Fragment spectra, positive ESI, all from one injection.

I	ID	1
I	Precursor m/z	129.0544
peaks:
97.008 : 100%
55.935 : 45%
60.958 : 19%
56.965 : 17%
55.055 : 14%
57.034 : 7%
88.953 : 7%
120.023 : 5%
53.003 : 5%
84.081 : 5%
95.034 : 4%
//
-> Tentative composition C6H9O3+. The call may need more than this one scan. Much of the strong signal is not assigned to this ion. tR 4.2 min.

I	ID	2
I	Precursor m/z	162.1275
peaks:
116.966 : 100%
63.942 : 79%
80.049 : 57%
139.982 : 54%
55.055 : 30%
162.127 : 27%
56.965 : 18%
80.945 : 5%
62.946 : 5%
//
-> Tentative composition C11H16N+. May be an in-source fragment. Much of the strong signal is not assigned to this ion. tR 4.2 min.

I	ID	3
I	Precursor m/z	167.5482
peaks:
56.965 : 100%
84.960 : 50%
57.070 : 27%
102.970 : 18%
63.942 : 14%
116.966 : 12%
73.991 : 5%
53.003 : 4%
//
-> Likely inorganic or metal-containing ion. tR 4.2 min.

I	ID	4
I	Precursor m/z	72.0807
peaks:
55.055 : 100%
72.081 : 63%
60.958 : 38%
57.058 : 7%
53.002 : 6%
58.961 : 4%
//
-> Composition C4H10N+; not identified further. tR 4.2 min.
Annotated peaks: 55.055 C4H7+; 72.081 C4H10N+ precursor

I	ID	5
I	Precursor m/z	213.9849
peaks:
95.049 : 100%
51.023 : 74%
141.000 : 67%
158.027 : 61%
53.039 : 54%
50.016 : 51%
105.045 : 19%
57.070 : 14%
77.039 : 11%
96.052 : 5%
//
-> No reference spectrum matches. Formula: undetermined. tR 4.2 min.

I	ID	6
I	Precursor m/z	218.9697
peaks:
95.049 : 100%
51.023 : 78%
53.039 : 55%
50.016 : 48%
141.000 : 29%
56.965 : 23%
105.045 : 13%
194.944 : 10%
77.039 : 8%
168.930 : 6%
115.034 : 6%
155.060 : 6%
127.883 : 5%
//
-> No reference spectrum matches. Candidate ion formulas, none certain: C8H8ClOS2+ (score 0.46, explains 58%); C7H8O2PS2+ (score 0.12, explains 66%). By mass alone: 51.023 C4H3+. tR 4.3 min.

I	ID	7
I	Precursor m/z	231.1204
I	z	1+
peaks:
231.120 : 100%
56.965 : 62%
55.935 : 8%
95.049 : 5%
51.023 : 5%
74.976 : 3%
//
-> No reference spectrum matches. Formula: undetermined. By mass alone: 51.023 C4H3+. tR 4.3 min.

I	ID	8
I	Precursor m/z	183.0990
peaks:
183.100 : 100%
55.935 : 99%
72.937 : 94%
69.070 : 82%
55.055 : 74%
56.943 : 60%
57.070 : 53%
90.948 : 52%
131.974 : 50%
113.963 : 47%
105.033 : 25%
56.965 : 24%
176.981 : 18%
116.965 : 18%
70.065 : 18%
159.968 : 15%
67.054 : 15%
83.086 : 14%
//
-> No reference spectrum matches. Formula: undetermined. By mass alone: 83.086 C6H11+, 69.070 C5H9+, 57.070 C4H9+, 55.055 C4H7+. tR 4.2 min.

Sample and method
Species: Homo sapiens
Instrument: Q Exactive
Sample: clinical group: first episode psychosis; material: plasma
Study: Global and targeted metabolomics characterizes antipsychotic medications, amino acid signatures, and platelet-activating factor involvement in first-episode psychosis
